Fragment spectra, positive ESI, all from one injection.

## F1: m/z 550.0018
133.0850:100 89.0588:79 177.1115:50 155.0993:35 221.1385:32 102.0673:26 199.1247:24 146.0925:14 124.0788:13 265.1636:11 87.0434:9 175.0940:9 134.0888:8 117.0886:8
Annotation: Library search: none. No formula scored well. Fragments with one fitting formula: 89.0588 C4H9O2+, 87.0434 C4H7O2+. Often a marker: 89.0588 (polyethylene glycol unit); isomers are possible. RT 3.9 min.

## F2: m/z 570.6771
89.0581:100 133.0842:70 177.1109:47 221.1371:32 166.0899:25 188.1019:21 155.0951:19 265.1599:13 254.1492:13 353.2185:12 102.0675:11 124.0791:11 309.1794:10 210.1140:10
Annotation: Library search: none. No formula scored well. RT 3.9 min.

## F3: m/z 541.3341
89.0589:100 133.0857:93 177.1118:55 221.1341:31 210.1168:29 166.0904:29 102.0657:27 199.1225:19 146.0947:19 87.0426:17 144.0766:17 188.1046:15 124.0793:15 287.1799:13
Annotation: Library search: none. No formula scored well. Fragments with one fitting formula: 102.0657 C3H8N3O+, 89.0589 C4H9O2+. Often a marker: 89.0589 (polyethylene glycol unit); isomers are possible. RT 3.9 min.

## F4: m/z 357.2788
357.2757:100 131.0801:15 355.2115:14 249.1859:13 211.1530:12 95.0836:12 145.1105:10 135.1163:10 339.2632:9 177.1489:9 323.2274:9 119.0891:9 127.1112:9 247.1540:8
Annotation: Tentative composition C24H37O2+. RT 4.2 min.

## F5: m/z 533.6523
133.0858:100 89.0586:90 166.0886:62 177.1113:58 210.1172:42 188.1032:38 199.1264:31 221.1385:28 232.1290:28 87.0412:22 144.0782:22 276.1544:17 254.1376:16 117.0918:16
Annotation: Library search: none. No formula scored well. Fragments with one fitting formula: 117.0918 C6H13O2+, 89.0586 C4H9O2+. Often a marker: 89.0586 (polyethylene glycol unit); isomers are possible. RT 3.8 min.

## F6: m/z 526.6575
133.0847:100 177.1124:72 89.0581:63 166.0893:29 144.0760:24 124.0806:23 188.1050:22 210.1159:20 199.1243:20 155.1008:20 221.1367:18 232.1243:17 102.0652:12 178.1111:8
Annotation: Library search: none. No formula scored well. Fragments with one fitting formula: 144.0760 C5H10N3O2+, 102.0652 C3H8N3O+. RT 3.8 min.

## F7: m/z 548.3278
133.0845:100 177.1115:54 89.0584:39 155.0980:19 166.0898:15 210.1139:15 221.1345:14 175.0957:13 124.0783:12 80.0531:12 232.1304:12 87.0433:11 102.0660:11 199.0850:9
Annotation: Tentative composition C23H50NO13+. This scan alone may not settle the call. RT 3.9 min.

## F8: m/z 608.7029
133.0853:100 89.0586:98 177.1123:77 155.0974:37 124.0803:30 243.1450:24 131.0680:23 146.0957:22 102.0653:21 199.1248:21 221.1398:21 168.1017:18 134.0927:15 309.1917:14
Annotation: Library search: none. No formula scored well. Fragments with one fitting formula: 146.0957 C10H12N+, 102.0653 C3H8N3O+, 89.0586 C4H9O2+. Often a marker: 89.0586 (polyethylene glycol unit); isomers are possible. RT 3.9 min.

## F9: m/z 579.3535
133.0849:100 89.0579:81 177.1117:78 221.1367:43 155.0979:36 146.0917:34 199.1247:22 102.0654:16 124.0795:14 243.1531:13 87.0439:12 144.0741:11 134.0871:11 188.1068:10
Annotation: Tentative composition C32H51O9+. This scan alone may not settle the call. Some main peaks are unassigned, so the spectrum may be mixed. RT 3.9 min.

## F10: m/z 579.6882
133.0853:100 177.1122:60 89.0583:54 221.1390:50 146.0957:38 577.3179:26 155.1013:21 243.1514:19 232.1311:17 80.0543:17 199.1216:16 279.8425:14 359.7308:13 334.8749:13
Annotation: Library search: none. No formula scored well. Fragments with one fitting formula: 146.0957 C10H12N+. RT 3.9 min.

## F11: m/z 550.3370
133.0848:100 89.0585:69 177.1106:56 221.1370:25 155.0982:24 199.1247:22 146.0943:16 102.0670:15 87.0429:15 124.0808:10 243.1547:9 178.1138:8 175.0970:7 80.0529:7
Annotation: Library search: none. No formula scored well. Fragments with one fitting formula: 89.0585 C4H9O2+, 87.0429 C4H7O2+. Often a marker: 89.0585 (polyethylene glycol unit); isomers are possible. RT 3.9 min.

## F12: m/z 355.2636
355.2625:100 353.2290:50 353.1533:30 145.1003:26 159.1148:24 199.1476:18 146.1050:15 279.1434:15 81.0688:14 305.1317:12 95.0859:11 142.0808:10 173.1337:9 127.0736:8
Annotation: Tentative composition C24H35O2+. RT 4.2 min.

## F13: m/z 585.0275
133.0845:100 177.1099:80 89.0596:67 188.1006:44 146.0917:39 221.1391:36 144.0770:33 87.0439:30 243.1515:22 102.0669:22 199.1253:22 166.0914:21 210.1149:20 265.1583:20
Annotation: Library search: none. No formula scored well. Fragments with one fitting formula: 146.0917 C5H12N3O2+, 89.0596 C4H9O2+, 87.0439 C4H7O2+. Often a marker: 89.0596 (polyethylene glycol unit); isomers are possible. RT 3.9 min.

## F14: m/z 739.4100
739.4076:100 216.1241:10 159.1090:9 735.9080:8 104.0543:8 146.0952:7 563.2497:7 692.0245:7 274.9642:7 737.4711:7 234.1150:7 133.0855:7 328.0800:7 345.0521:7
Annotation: Tentative composition C33H64NaO16+. Another ion of the same compound would help confirm this. RT 4.0 min.

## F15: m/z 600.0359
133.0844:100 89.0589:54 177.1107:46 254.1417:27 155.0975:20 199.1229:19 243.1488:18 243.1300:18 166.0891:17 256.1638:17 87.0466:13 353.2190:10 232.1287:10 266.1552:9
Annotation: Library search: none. No formula scored well. Fragments with one fitting formula: 89.0589 C4H9O2+. Often a marker: 89.0589 (polyethylene glycol unit); isomers are possible. RT 3.9 min.

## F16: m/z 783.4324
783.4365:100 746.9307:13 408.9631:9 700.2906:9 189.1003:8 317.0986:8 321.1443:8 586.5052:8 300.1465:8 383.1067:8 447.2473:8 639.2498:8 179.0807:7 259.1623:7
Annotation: The ion is C35H68NaO17+. Another ion of the same compound would help confirm this. RT 4.0 min.

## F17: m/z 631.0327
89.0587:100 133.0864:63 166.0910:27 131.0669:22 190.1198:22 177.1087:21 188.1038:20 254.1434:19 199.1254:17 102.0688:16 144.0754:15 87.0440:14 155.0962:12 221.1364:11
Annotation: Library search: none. No formula scored well. Fragments with one fitting formula: 144.0754 C5H10N3O2+, 133.0864 C6H13O3+, 89.0587 C4H9O2+, 87.0440 C4H7O2+. Often a marker: 133.0864 (polyethylene glycol unit), 89.0587 (polyethylene glycol unit); isomers are possible. RT 4.0 min.

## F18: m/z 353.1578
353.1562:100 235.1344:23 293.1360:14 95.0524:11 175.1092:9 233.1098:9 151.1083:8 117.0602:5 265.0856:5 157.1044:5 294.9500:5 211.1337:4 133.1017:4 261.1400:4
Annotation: Tentative composition C16H26NaO7+. RT 4.2 min.

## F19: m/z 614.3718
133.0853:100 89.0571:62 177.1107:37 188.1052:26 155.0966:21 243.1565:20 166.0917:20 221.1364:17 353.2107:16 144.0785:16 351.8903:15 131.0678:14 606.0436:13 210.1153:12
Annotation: Tentative composition C28H56NO13+. This scan alone may not settle the call. RT 3.9 min.

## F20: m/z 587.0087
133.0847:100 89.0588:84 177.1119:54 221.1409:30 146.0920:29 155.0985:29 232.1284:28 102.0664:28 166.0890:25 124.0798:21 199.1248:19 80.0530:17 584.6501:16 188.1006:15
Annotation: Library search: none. No formula scored well. Fragments with one fitting formula: 89.0588 C4H9O2+. Often a marker: 89.0588 (polyethylene glycol unit); isomers are possible. RT 3.9 min.

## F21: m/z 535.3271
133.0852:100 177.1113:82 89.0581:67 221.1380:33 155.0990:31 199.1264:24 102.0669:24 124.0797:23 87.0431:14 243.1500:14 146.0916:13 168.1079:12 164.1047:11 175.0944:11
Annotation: Tentative composition C30H47O8+. This scan alone may not settle the call. RT 3.9 min.
Peaks:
  87.0431 C4H7O2+

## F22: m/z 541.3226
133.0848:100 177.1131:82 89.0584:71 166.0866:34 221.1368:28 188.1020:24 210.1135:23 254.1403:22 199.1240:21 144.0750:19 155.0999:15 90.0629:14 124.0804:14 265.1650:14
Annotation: The ion is C25H49O12+. This scan alone may not settle the call. RT 3.8 min.

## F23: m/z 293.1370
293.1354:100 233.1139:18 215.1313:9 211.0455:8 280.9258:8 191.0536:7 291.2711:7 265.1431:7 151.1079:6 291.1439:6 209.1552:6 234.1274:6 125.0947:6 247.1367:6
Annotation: Tentative composition C14H22NaO5+. This scan alone may not settle the call. RT 4.2 min.

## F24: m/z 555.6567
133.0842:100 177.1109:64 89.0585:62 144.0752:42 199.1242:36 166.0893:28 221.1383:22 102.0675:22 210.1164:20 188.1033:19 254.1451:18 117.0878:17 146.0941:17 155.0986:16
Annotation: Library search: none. No formula scored well. RT 3.9 min.

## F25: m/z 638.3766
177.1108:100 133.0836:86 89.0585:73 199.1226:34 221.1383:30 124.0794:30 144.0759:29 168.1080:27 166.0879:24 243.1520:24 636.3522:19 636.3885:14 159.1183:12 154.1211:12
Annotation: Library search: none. No formula scored well. Fragments with one fitting formula: 144.0759 C5H10N3O2+, 89.0585 C4H9O2+. Often a marker: 89.0585 (polyethylene glycol unit); isomers are possible. RT 4.0 min.

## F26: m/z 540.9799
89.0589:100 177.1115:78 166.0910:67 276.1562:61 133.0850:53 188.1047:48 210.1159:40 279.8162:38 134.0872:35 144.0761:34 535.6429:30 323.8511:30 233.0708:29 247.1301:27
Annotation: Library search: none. No formula scored well. Fragments with one fitting formula: 144.0761 C5H10N3O2+, 89.0589 C4H9O2+. Often a marker: 89.0589 (polyethylene glycol unit); isomers are possible. RT 3.8 min.

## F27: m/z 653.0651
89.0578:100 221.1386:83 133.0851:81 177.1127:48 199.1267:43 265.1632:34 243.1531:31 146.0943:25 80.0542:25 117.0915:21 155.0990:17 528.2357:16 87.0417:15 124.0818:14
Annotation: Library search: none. No formula scored well. Fragments with one fitting formula: 117.0915 C6H13O2+. RT 4.0 min.

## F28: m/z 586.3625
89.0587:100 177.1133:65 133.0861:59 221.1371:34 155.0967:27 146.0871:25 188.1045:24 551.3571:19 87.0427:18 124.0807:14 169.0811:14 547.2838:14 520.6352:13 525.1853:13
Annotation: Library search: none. No formula scored well. Fragments with one fitting formula: 133.0861 C6H13O3+, 89.0587 C4H9O2+. Often a marker: 133.0861 (polyethylene glycol unit), 89.0587 (polyethylene glycol unit); isomers are possible. RT 4.1 min.

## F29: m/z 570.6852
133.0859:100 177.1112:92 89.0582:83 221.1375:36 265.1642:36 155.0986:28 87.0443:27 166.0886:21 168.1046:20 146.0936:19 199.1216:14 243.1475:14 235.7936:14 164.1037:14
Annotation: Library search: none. No formula scored well. Fragments with one fitting formula: 133.0859 C6H13O3+, 87.0443 C4H7O2+. Often a marker: 133.0859 (polyethylene glycol unit); isomers are possible. RT 3.9 min.

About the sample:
Sample origin: Homo sapiens
Acquired on: maXis
Study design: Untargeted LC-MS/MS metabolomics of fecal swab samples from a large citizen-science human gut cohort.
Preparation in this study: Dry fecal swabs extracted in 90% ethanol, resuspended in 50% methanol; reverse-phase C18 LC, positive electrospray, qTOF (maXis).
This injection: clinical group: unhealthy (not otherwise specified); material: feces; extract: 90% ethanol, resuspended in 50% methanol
Data set: AmericanGut3K dataset
Accession: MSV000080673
